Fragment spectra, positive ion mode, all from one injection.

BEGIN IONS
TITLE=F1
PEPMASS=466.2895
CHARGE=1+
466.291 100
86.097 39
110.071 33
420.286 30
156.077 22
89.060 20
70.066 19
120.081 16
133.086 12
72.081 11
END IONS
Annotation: Tentative composition C24H40N3O6+. Another ion of the same compound would help confirm this. Confidence 0.52. Elutes at 3.3 min.
Annotated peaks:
  466.291 = C24H40N3O6+ precursor
  420.286 = C23H38N3O4+
  156.077 = C6H10N3O2+
  110.071 = C5H8N3+
  86.097 = C5H12N+
  72.081 = C4H10N+
  70.066 = C4H8N+

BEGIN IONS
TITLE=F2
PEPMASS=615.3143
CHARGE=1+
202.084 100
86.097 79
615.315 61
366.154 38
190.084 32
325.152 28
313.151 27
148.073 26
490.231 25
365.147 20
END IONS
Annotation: Tentatively Urobilinogen, CCC1=C(C)C(Cc2[nH]c(Cc3[nH]c(CC4NC(=O)C(C)=C4CC)c(C)c3CCC(=O)O)c(CCC(=O)O)c2C)NC1=O (C33H44N4O6, [M+Na]+). Likely class: Tetrapyrroles and derivatives. Confidence 0.63. Elutes at 3.2 min.
Annotated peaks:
  615.315 = C33H44N4NaO6+ precursor
  490.231 = C26H33N3NaO5+
  202.084 = C10H13NNaO2+
  190.084 = C9H13NNaO2+
  148.073 = C7H11NNaO+
  86.097 = C5H12N+
Possible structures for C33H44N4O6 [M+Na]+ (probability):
  0.63 Urobilinogen, CCC1=C(C)C(Cc2[nH]c(Cc3[nH]c(CC4NC(=O)C(C)=C4CC)c(C)c3CCC(=O)O)c(CCC(=O)O)c2C)NC1=O
  0.04 CCC1=C(C)C(Cc2[nH]c(Cc3[nH]c(CC4NC(=O)C(CC)=C4C)c(C)c3CCC(=O)O)c(CCC(=O)O)c2C)NC1=O
  0.33 none of these

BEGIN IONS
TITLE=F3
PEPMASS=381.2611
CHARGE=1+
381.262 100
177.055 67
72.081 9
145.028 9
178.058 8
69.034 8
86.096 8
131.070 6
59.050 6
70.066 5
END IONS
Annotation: Small ions: 131.070 C6H11O3+, 86.096 C5H12N+, 72.081 C4H10N+, 70.066 C4H8N+, 69.034 C4H5O+, 59.050 C3H7O+. Elutes at 3.2 min.

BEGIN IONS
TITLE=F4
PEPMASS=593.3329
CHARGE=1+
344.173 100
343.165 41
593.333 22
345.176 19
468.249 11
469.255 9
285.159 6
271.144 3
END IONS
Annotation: Ion C33H45N4O6+, likely [M+H]+ of C33H44N4O6; structure open. Likely class: Tetrapyrroles and derivatives. Confidence 0.74. Elutes at 3.2 min.
Annotated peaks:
  593.333 = C33H45N4O6+ precursor
  468.249 = C26H34N3O5+
  344.173 = C19H24N2O4+•
  343.165 = C19H23N2O4+
  285.159 = C17H21N2O2+
Possible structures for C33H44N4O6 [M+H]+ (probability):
  0.16 CCC1=C(C)C(Cc2[nH]c(C=C3N=C(CC4NC(=O)C(C)C4CC)C(C)=C3CCC(=O)O)c(CCC(=O)O)c2C)NC1=O (in silico)
  0.84 none of these

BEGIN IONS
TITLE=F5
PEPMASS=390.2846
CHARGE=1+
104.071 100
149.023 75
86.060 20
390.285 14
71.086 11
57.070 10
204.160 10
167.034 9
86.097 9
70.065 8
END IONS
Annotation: Small ions: 104.071 C4H10NO2+, 86.097 C5H12N+, 86.060 C4H8NO+, 71.086 C5H11+, 70.065 C4H8N+, 57.070 C4H9+. Elutes at 3.2 min.

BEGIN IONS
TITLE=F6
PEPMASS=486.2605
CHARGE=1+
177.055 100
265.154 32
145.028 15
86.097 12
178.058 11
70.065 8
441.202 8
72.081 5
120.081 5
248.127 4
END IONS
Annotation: Candidate ion formulas, none certain: C26H36N3O6+ 0.09. Small ions: 86.097 C5H12N+, 70.065 C4H8N+. Elutes at 3.2 min.

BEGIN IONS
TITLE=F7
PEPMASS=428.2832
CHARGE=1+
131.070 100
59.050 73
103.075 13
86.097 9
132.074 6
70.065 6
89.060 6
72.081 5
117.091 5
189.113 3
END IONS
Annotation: Ion C19H42NO9+, likely [M+NH4]+ of C19H38O9; structure open. Confidence 0.86. Elutes at 3.1 min.
Annotated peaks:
  131.070 = C6H11O3+
  117.091 = C6H13O2+
  103.075 = C5H11O2+
  89.060 = C4H9O2+
  59.050 = C3H7O+

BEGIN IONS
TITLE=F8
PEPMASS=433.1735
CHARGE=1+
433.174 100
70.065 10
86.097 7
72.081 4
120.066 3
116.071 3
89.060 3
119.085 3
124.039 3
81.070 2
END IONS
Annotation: Tentatively COc1cc(C=CC(=O)NCCCCNC(=O)C=Cc2ccc(O)cc2)ccc1O (C23H26N2O5, [M+Na]+). Likely class: Cinnamic acids and derivatives. Another ion of the same compound would help confirm this. Confidence 0.66. Elutes at 3.2 min.
Annotated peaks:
  433.174 = C23H26N2NaO5+ precursor
  124.039 = C6H6NO2+
  119.085 = C9H11+
  116.071 = C5H10NO2+
  86.097 = C5H12N+
  81.070 = C6H9+
  72.081 = C4H10N+
  70.065 = C4H8N+

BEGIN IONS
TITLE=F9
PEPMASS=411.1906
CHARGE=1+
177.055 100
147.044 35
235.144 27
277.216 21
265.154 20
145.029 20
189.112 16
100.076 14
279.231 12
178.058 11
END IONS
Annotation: Tentatively COc1cc(C=CC(=O)NCCCCNC(=O)C=Cc2ccc(O)cc2)ccc1O (C23H26N2O5, [M+H]+). Likely class: Cinnamic acids and derivatives. Confidence 0.69. Elutes at 3.2 min.
Annotated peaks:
  265.154 = C14H21N2O3+
  235.144 = C13H19N2O2+
  189.112 = C9H17O4+
  177.055 = C10H9O3+
  147.044 = C9H7O2+
  145.029 = C9H5O2+
  100.076 = C5H10NO+
Possible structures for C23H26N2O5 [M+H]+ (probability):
  0.69 COc1cc(C=CC(=O)NCCCCNC(=O)C=Cc2ccc(O)cc2)ccc1O
  0.04 Coumaroyl feruloylputrescine, COc1cc(C=CC(=O)N(CCCCN)C(=O)C=Cc2ccc(O)cc2)ccc1O
  0.27 none of these

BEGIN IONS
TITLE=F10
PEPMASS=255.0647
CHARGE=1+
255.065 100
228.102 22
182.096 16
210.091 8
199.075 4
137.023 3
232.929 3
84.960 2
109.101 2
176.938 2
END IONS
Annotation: Ion C15H11O4+, likely [M+H]+ of C15H10O4; structure open. Elutes at 3.1 min.

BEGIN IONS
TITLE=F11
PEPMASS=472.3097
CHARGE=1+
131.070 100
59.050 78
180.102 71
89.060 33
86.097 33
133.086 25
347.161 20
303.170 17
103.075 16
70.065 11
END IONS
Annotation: Tentative composition C21H46NO10+. This scan alone may not settle the call. Confidence 0.75. Elutes at 3.3 min.
Annotated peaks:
  180.102 = C10H14NO2+
  133.086 = C6H13O3+
  131.070 = C6H11O3+
  103.075 = C5H11O2+
  89.060 = C4H9O2+
  59.050 = C3H7O+

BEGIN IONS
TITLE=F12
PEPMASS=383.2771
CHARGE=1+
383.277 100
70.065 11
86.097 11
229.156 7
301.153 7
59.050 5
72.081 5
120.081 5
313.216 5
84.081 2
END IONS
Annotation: Small ions: 86.097 C5H12N+, 84.081 C5H10N+, 72.081 C4H10N+, 70.065 C4H8N+, 59.050 C3H7O+. Elutes at 3.2 min.

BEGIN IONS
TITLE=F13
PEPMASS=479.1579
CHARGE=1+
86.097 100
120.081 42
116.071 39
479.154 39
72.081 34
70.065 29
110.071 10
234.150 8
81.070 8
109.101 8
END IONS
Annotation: Likely Diferuloyl putrescine, COc1cc(C=CC(=O)NCCCCNC(=O)C=Cc2ccc(O)c(OC)c2)ccc1O (C24H28N2O6, [M+K]+). Likely class: Cinnamic acids and derivatives. Another ion of the same compound would help confirm this. Confidence 0.85. Elutes at 3.2 min.
Annotated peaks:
  479.154 = C24H28KN2O6+ precursor
  116.071 = C5H10NO2+
  109.101 = C8H13+
  86.097 = C5H12N+
  81.070 = C6H9+
  72.081 = C4H10N+
  70.065 = C4H8N+

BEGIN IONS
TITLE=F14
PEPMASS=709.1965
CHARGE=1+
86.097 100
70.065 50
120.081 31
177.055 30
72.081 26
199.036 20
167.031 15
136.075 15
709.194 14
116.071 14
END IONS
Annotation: Small ions: 116.071 C5H10NO2+, 86.097 C5H12N+, 72.081 C4H10N+, 70.065 C4H8N+. Elutes at 3.2 min.

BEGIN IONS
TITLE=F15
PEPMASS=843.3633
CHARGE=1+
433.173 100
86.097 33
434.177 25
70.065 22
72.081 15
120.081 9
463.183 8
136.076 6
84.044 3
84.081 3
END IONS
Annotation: Small ions: 86.097 C5H12N+, 72.081 C4H10N+, 70.065 C4H8N+. Elutes at 3.2 min.

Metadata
Sample origin: Mus musculus
Mass spectrometer: Q Exactive
Study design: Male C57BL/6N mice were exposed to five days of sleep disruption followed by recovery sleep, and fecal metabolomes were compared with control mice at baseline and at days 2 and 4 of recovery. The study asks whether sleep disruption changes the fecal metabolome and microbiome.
Method: C18 UHPLC, Q Exactive, positive mode
Material: feces
Strain: C57BL/6N
Dataset: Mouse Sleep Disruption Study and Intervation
